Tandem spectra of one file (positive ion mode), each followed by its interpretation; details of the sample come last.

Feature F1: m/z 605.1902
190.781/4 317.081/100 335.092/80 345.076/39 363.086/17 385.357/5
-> Tentative formulas, best first: C33H30N2NaO8+, score 0.21. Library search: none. Retention time: 1.0 min.

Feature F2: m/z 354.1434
70.066/5 [C4H8N+] 74.097/29 [C4H12N+] 96.078/7 [C4H11NNa+] 132.055/6 134.052/11 195.113/25 [C10H15N2O2+] 195.148/21 209.092/6 [C10H13N2O3+] 213.101/7 235.119/11 236.121/17 303.330/10 336.142/5 354.142/100 [precursor]
-> C17H21N3NaO4+; most likely C17H21N3O4 as [M+Na]+. No structure assigned. This ion alone may not settle the call. (p = 0.81). Retention time: 2.1 min.

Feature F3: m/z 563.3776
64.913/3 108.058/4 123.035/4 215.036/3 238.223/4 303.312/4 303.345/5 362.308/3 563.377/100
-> Ion formula C27H56NaO10+; adduct and structure open. This ion alone may not settle the call. Retention time: 3.9 min.

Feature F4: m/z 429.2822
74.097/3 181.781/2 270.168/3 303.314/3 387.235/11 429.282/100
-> Precursor loses C3H6 to 387.235. By mass alone: 74.097 C4H12N+. No formula scored well. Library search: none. Retention time: 4.2 min.

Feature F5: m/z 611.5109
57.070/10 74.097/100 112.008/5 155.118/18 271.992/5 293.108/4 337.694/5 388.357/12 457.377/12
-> By mass alone: 74.097 C4H12N+, 57.070 C4H9+. Tentative formulas, best first: C34H67N4O5+, score 0.10. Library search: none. Retention time: 5.6 min.

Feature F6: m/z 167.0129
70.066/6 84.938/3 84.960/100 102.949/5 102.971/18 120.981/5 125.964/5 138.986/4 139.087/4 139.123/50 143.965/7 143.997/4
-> Likely inorganic or metal-containing ion. (p = 0.80). Retention time: 7.8 min.

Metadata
Source: Bacillus subtilis
Treatment: sulfadimethoxine
Study: ChemProp2-Xenobiotic Metabolism
Tags: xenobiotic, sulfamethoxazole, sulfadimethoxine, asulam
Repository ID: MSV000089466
